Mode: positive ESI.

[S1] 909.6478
strong (>30%): 909.648 [C46H94NaO15+ precursor]
weak (<5%): 109.065 [C7H9O+] 111.080 [C7H11O+] 115.076 [C6H11O2+] 121.101 [C9H13+] 123.081 [C8H11O+] 137.097 [C9H13O+] 151.076 153.092 [C9H13O2+] 199.113 219.174 [C15H23O+] 259.170 313.216 [C21H29O2+] 371.259 [C24H35O3+]
Assignment: C46H94NaO15+; most likely C46H94O15 as [M+Na]+. No structure assigned. This ion alone may not settle the call. (p = 0.82). It comes off at 10.7 min.

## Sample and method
Instrument: LTQ Orbitrap Elite
Method: HCD 25 fragmentation
Run type: blank
Data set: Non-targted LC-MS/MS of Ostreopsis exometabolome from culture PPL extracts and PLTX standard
Keywords: Ostreopsis, DOM, exometabolome
Accession: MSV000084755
